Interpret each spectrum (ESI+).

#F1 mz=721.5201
(184.073, 60) [C5H15NO4P+] (542.496, 6) (721.521, 999) [precursor]
Assignment: Tentatively the lipid SM 36:6;O2 (C41H73N2O6P, [M+H]+). A better scan would help confirm this. Retention 8.4 min.

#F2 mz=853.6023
(146.986, 19) (158.967, 6) [CH4O7P+] (184.072, 14) [C5H15NO4P+] (200.949, 14) (226.942, 8) (259.140, 6) [C8H24N2O5P+] (271.144, 6) (292.234, 7) (327.231, 7) (599.464, 6) (599.510, 10) (666.593, 6) (782.524, 14) [C43H77NO9P+ loss of C4H9N] (853.600, 999) [precursor]
Assignment: Ion formula probably C47H86N2O9P+. Retention 8.4 min.

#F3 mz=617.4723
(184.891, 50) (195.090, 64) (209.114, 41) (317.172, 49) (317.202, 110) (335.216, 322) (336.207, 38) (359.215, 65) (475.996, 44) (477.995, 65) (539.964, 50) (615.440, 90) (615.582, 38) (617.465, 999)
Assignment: Formula candidates: C33H65N2O8+ (58% of fragment height). Retention 8.5 min.

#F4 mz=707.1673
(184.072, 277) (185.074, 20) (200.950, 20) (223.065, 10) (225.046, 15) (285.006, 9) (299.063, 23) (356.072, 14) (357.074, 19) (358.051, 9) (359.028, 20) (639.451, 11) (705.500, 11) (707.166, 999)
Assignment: Likely siloxane background ion. A better scan would help confirm this. Retention 8.5 min.

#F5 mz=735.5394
(158.955, 22) (163.117, 20) (184.072, 669) [C5H15NO4P+] (184.887, 31) (185.051, 34) (185.077, 84) (226.953, 36) (454.284, 20) (577.511, 19) (595.462, 18) (597.471, 23) (732.557, 24) (733.536, 24) (735.539, 999) [precursor]
Assignment: Tentatively the lipid SM 37:6;O2 (C42H75N2O6P, [M+H]+). A better scan would help confirm this. Retention 8.5 min.

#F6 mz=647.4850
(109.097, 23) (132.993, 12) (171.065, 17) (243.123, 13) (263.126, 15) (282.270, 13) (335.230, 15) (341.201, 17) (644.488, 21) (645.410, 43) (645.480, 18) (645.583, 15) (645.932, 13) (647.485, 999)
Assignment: The ion is C37H68NaO7+. A better scan would help confirm this. Retention 8.6 min.

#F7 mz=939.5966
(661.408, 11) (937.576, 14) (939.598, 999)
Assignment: Ion formula probably C51H88O13P+. A better scan would help confirm this. Retention 8.6 min.

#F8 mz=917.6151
(259.170, 104) [C17H23O2+] (415.175, 999) [C23H27O7+] (416.180, 223) (471.237, 801) [C27H35O7+] (472.240, 203) (527.301, 771) [C31H43O7+] (528.299, 213) (563.231, 210) (564.225, 87) (581.236, 259) [C32H37O10+] (583.358, 85) [C35H51O7+] (619.289, 144) [C36H43O9+] (675.357, 111) (731.415, 112) [C44H59O9+]
Assignment: [M+H]+ of C56H84O10, probably CC(C)(C)c1cc(CCC(=O)OCC(CO)(COC(=O)CCc2cc(C(C)(C)C)c(O)c(C(C)(C)C)c2)COC(=O)CCc2cc(C(C)(C)C)c(O)c(C(C)(C)C)c2)cc(C(C)(C)C)c1O. Retention 8.6 min.
Candidates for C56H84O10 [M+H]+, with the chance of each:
  CC(C)(C)c1cc(CCC(=O)OCC(CO)(COC(=O)CCc2cc(C(C)(C)C)c(O)c(C(C)(C)C)c2)COC(=O)CCc2cc(C(C)(C)C)c(O)c(C(C)(C)C)c2)cc(C(C)(C)C)c1O (0.70)
  not listed (0.30)

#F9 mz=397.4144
(97.100, 20) (158.186, 40) (175.151, 24) (184.888, 28) (186.222, 999) [C12H28N+] (187.225, 145) (214.251, 66) [C14H32N+] (229.228, 38) (230.230, 20) (397.415, 887) [precursor]
Assignment: Tentatively 1,3-didodecylurea, CCCCCCCCCCCCNC(=O)NCCCCCCCCCCCC or a related isomer (C25H52N2O, [M+H]+). Class: Organic carbonic acids and derivatives. Retention 8.6 min.
Candidates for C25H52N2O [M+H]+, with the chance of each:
  1,3-didodecylurea, CCCCCCCCCCCCNC(=O)NCCCCCCCCCCCC (0.67)
  not listed (0.33)

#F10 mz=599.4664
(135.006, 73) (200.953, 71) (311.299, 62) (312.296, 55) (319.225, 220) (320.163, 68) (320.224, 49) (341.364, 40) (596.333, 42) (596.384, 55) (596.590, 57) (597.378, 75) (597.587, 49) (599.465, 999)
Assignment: Ion formula probably C38H63O5+. Retention 8.7 min.

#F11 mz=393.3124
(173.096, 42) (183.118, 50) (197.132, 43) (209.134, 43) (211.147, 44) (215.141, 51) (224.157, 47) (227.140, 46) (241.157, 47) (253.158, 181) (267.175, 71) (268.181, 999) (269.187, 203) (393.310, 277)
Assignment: Formula candidates: C28H41O+ (82% of fragment height). Retention 8.9 min.

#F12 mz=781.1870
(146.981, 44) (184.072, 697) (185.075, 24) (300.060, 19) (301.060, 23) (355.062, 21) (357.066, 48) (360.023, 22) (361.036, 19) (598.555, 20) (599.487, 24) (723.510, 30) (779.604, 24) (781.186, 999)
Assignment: Likely siloxane background ion. A better scan would help confirm this. Retention 8.9 min.

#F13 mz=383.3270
(95.088, 62) (107.086, 69) [C8H11+] (109.102, 65) [C8H13+] (123.117, 49) [C9H15+] (135.117, 158) [C10H15+] (149.098, 44) (157.101, 100) [C12H13+] (161.093, 96) (163.111, 48) [C11H15O+] (173.129, 41) (175.112, 91) [C12H15O+] (191.177, 79) [C14H23+] (247.243, 183) [C18H31+] (383.330, 999) [precursor]
Assignment: Tentatively CC(C)CCCC(C)C1CCC2C3=CC=C4CC(=O)CCC4(C)C3CCC21C (C27H42O, [M+H]+). Class: Steroids and steroid derivatives. Retention 9.0 min.
Candidates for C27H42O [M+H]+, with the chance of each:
  CC(C)CCCC(C)C1CCC2C3=CC=C4CC(=O)CCC4(C)C3CCC21C (0.62)
  3,5-cholestadien-7-one, CC(C)CCCC(C)C1CCC2C3C(=O)C=C4C=CCCC4(C)C3CCC12C (0.10)
  not listed (0.28)

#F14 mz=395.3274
(157.096, 189) (171.112, 113) (173.091, 146) (183.116, 108) [C14H15+] (195.117, 110) [C15H15+] (197.131, 280) [C15H17+] (199.112, 123) [C14H15O+] (211.147, 109) [C16H19+] (214.136, 268) (241.162, 158) (253.163, 150) (268.180, 427) (269.188, 184) [C19H25O+] (395.330, 999) [precursor]
Assignment: Likely formula C28H42O ([M+H]+, ion C28H43O+). Class: Steroids and steroid derivatives. Retention 9.1 min.
Candidates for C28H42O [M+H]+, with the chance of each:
  CC(C)C(C)CCC(C)C1CCC2=C3C=CC4=CC(=O)CCC4(C)C3CCC21C (0.20)
  Cc1c2c(cc3c1CCC1(C)C3CCC1C(C)CCC(C)C(C)C)CCC(=O)C2 (0.17)
  not listed (0.63)

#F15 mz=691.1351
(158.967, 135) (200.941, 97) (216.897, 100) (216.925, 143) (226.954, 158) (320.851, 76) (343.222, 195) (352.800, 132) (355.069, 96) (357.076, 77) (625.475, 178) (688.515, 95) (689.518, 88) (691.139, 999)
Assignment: Likely inorganic or metal-containing ion. A better scan would help confirm this. Retention 9.1 min.

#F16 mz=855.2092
(226.954, 15) (285.009, 19) [C7H9O12+] (299.061, 24) [C9H15O11+] (307.266, 23) (355.072, 36) (356.071, 22) (357.059, 27) (359.027, 26) (360.029, 17) (361.019, 16) (371.101, 21) [C25H16NaO2+] (853.598, 22) (853.690, 55) (855.209, 999) [precursor]
Assignment: Ion formula probably C42H40NaO18+. A better scan would help confirm this. Retention 9.3 min.

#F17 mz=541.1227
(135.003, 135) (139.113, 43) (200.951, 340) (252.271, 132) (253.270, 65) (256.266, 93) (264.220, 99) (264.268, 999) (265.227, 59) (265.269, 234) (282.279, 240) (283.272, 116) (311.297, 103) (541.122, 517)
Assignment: Likely siloxane background ion. A better scan would help confirm this. Retention 9.3 min.

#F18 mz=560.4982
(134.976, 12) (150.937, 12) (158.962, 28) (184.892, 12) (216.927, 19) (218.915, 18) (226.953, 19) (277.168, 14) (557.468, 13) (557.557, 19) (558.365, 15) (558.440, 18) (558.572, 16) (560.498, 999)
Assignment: Likely inorganic or metal-containing ion. A better scan would help confirm this. Retention 9.3 min.

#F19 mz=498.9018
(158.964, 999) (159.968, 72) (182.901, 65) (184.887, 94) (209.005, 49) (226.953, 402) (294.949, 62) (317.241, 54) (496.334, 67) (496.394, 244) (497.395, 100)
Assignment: Likely inorganic or metal-containing ion. A better scan would help confirm this. Retention 9.6 min.

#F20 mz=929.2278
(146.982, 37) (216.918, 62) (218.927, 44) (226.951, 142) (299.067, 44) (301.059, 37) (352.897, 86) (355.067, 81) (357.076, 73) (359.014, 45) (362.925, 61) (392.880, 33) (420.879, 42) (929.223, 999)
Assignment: Likely siloxane background ion. A better scan would help confirm this. Retention 9.7 min.

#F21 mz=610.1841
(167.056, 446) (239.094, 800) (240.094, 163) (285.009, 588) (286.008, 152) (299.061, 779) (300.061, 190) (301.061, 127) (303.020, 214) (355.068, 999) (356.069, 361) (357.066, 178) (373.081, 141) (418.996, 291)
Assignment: Likely siloxane background ion. Retention 9.7 min.

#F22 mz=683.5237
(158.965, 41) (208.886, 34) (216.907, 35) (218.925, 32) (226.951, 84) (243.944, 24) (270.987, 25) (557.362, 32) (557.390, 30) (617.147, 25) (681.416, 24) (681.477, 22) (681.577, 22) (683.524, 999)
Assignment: Ion formula probably C41H72NaO6+. This ion alone may not settle the call. Retention 9.7 min.

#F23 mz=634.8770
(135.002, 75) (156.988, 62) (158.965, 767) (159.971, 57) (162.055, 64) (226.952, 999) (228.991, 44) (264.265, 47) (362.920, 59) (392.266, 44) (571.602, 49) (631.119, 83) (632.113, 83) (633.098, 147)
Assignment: Likely inorganic or metal-containing ion. A better scan would help confirm this. Retention 9.7 min.

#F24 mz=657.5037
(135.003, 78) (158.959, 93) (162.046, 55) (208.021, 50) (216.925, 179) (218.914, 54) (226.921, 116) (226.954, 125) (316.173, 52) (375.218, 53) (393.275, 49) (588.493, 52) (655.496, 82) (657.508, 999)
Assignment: Ion formula probably C39H70NaO6+. A better scan would help confirm this. Retention 9.7 min.

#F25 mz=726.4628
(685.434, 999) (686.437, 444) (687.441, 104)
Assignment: Formula candidates: C35H68NO14+ (95% of fragment height). Retention 9.8 min.

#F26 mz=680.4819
(383.144, 60) (439.196, 192) (495.262, 999) [C30H40O4P+] (496.272, 255) (497.273, 73) (551.328, 769) [C34H48O4P+] (552.326, 199) [C33H47NO4P+] (553.333, 79) (607.286, 74) (607.390, 569) [C38H56O4P+ loss of C4H11N] (608.390, 243) (609.388, 52) (663.449, 226) [C42H64O4P+ loss of NH3] (664.451, 91)
Assignment: [M+NH4]+ of C42H63O4P, probably Tris(2,4-di-tert-butylphenyl)phosphate, CC(C)(C)c1ccc(OP(=O)(Oc2ccc(C(C)(C)C)cc2C(C)(C)C)Oc2ccc(C(C)(C)C)cc2C(C)(C)C)c(C(C)(C)C)c1. Class: Organic phosphoric acids and derivatives. Retention 9.8 min.
Candidates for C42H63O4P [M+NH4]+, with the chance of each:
  Tris(2,4-di-tert-butylphenyl)phosphate, CC(C)(C)c1ccc(OP(=O)(Oc2ccc(C(C)(C)C)cc2C(C)(C)C)Oc2ccc(C(C)(C)C)cc2C(C)(C)C)c(C(C)(C)C)c1 (0.79)
  not listed (0.21)

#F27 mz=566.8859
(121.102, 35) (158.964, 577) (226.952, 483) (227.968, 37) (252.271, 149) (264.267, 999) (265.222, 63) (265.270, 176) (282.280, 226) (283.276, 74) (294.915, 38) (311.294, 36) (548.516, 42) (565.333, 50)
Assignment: Likely inorganic or metal-containing ion. A better scan would help confirm this. Retention 9.9 min.

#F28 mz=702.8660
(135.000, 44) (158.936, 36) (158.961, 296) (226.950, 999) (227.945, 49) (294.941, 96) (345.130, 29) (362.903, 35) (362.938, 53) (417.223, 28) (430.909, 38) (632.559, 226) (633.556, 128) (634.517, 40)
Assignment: Reads as salt cluster ion (C10O10F15Na6+). Retention 10.1 min.

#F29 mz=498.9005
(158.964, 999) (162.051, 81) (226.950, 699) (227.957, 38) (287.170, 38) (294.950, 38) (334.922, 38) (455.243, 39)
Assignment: Likely inorganic or metal-containing ion. Retention 10.1 min.

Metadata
Source given for the study: animalia
Mass spectrometer: maXis
Preparation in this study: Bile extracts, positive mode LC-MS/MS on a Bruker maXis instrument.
Material: bile
Method: positive mode LC-MS/MS, maXis
Study: Bile Extracts from over 1600 animals Positive mode
